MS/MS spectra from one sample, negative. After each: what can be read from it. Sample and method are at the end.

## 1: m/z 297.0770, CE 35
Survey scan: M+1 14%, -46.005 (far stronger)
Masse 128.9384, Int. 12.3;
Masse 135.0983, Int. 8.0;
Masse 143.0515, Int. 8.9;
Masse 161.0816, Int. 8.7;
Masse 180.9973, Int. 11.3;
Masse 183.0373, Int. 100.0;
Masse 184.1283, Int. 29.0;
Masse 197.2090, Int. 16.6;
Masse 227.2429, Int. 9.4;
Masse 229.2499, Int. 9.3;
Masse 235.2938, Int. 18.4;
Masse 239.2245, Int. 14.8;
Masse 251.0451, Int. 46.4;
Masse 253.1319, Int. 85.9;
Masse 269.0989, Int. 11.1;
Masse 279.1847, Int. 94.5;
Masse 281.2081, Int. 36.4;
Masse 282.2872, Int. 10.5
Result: Tentative composition C17H13O5-. A better scan would help confirm this. Much of the strong signal is not assigned to this ion. It comes off at 4425 s.

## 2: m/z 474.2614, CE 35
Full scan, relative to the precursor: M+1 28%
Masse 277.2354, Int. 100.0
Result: Tentative composition C23H41NO7P-. A better scan would help confirm this. It comes off at 4428 s.

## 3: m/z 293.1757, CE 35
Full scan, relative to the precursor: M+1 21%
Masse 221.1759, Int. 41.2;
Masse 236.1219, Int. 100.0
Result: Composition C17H25O4-; not identified further. It comes off at 4436 s.

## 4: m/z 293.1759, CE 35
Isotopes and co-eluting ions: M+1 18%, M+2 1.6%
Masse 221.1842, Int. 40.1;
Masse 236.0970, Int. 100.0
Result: Tentative composition C17H25O4-. Much of the strong signal is not assigned to this ion. It comes off at 4441 s.

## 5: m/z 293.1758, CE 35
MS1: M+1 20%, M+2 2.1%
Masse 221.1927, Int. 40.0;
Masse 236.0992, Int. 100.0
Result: Composition C17H25O4-; not identified further. Much of the strong signal is not assigned to this ion. It comes off at 4446 s.

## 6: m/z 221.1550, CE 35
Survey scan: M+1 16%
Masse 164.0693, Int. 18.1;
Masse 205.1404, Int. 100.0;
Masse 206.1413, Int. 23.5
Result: Tentative composition C14H21O2-. A better scan would help confirm this. Much of the strong signal is not assigned to this ion. It comes off at 4451 s.

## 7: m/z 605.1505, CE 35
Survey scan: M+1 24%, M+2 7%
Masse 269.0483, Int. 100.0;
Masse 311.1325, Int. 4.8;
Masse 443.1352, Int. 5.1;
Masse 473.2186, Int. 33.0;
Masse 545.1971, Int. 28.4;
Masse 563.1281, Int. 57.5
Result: Likely formula C28H30O15 ([M-H]-, ion C28H29O15-). Much of the strong signal is not assigned to this ion. It comes off at 4456 s.

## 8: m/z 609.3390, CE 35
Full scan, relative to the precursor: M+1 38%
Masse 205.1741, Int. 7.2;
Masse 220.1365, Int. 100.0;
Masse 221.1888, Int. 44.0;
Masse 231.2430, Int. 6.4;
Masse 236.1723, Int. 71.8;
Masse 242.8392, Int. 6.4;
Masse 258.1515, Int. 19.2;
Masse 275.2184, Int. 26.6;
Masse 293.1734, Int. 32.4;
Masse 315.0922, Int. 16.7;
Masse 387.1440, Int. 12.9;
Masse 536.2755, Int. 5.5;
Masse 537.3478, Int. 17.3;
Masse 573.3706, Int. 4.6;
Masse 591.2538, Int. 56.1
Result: Tentative composition C34H50NaO8-. This ion alone may not settle the call. Much of the strong signal is not assigned to this ion. It comes off at 4456 s.

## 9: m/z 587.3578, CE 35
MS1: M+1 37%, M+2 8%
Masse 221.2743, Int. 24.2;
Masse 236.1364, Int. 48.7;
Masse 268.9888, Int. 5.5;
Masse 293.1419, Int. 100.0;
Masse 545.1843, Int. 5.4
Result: Tentative composition C34H51O8-. A better scan would help confirm this. It comes off at 4459 s.

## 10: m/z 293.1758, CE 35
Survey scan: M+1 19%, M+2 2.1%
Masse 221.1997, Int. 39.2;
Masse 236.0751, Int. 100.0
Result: Tentative composition C17H25O4-. Much of the strong signal is not assigned to this ion. It comes off at 4469 s.

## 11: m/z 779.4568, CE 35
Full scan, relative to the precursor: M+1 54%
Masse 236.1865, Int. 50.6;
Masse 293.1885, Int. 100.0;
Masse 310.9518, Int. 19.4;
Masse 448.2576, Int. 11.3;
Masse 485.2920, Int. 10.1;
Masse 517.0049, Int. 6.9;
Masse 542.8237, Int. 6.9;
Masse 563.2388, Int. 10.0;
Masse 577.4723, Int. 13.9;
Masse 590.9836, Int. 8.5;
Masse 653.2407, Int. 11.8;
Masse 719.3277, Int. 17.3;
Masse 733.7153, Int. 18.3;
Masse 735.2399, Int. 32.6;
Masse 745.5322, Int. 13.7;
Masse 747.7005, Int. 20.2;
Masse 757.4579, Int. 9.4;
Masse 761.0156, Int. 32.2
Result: Tentative composition C42H67O13-. A better scan would help confirm this. Much of the strong signal is not assigned to this ion. It comes off at 4470 s.

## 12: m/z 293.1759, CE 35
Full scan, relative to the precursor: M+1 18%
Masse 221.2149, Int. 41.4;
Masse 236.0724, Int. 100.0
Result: Tentative composition C17H25O4-. A better scan would help confirm this. Much of the strong signal is not assigned to this ion. It comes off at 4474 s.

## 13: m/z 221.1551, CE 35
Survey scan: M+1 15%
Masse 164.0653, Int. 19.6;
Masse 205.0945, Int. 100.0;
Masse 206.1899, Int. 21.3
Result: Tentative composition C14H21O2-. A better scan would help confirm this. Much of the strong signal is not assigned to this ion. It comes off at 4475 s.

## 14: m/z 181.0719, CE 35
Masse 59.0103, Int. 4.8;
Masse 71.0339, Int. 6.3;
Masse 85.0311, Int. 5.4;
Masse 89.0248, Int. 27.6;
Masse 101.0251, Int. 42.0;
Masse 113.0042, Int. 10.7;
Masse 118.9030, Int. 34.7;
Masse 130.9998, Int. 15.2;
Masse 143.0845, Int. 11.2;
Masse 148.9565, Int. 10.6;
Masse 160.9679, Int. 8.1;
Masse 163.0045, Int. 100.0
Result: Tentative composition C6H13O6-. Much of the strong signal is not assigned to this ion. It comes off at 4482 s.

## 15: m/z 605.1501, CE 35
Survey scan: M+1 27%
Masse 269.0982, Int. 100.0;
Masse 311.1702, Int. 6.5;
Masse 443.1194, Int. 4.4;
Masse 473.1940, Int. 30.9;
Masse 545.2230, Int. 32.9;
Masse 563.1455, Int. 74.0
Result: Tentative composition C28H29O15-. It comes off at 4486 s.

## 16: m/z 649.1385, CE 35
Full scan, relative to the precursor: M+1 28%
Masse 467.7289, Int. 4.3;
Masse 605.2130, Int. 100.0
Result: Tentative composition C29H29O17-. A better scan would help confirm this. Much of the strong signal is not assigned to this ion. It comes off at 4491 s.

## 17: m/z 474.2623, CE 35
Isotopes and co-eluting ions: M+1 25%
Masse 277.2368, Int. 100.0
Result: Tentative composition C23H41NO7P-. A better scan would help confirm this. It comes off at 4495 s.

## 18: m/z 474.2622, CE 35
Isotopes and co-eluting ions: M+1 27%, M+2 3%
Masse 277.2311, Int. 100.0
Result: Tentatively the lipid LPE 18:3 (C23H42NO7P, [M-H]-). A better scan would help confirm this. Confidence 0.66. It comes off at 4499 s.

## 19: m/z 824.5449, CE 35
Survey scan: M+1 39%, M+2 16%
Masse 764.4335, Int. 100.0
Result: Tentative composition C45H79NO10P-. Much of the strong signal is not assigned to this ion. It comes off at 4504 s.

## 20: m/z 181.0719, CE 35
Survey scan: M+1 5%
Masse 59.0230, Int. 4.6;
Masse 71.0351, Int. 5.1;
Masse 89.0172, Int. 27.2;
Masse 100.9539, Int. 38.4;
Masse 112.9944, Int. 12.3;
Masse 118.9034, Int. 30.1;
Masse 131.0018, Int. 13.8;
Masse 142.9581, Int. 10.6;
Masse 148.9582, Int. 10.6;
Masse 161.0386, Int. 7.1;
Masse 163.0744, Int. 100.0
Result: Tentative composition C6H13O6-. Much of the strong signal is not assigned to this ion. It comes off at 4511 s.

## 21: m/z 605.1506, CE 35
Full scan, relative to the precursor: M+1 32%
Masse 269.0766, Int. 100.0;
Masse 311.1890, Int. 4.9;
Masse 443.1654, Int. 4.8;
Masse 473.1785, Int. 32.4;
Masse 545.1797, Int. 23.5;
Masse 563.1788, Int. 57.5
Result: Tentative composition C28H29O15-. A better scan would help confirm this. Much of the strong signal is not assigned to this ion. It comes off at 4521 s.

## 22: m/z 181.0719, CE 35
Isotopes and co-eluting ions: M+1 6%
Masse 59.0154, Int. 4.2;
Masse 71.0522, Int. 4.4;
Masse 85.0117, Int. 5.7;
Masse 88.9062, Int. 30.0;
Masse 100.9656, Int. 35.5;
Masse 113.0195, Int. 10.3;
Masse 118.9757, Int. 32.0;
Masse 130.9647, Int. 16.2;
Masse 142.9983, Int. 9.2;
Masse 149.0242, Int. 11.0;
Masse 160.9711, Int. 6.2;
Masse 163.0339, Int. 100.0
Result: Tentative composition C6H13O6-. Much of the strong signal is not assigned to this ion. It comes off at 4532 s.

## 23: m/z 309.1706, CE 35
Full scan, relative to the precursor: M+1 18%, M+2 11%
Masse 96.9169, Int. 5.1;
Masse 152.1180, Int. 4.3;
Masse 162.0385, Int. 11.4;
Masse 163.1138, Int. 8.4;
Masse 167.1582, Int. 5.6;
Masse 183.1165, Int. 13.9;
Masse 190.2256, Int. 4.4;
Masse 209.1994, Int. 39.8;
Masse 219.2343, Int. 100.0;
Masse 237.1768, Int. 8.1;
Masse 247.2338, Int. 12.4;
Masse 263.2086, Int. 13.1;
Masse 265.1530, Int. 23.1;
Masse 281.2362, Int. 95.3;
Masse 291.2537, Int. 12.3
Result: Tentative composition C17H25O5-. A better scan would help confirm this. Much of the strong signal is not assigned to this ion. It comes off at 4543 s.

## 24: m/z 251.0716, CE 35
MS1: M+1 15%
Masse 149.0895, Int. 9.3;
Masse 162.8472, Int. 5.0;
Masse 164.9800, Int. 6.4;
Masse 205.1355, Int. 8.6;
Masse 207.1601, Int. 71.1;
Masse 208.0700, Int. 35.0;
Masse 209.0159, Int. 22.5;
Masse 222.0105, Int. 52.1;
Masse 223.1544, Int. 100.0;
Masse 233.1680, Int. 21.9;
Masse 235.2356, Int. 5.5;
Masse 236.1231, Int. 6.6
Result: Composition C16H11O3-; not identified further. A better scan would help confirm this. It comes off at 4554 s.

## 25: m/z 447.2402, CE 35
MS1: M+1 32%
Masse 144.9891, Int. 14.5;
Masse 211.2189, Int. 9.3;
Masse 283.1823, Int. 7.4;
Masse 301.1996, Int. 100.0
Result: Tentative composition C25H35O7-. A better scan would help confirm this. It comes off at 4574 s.

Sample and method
Listed for the study as a whole: Petroselinum crispum, blank sample
MS platform: LTQ-FT (Thermo Fisher Scientific)
Run details: organism: Petroselinum crispum; cultivar: Paramount; treatment: greenhouse grown; tissue: shoot
Dataset: LC-MS analysis of parsley
Accession: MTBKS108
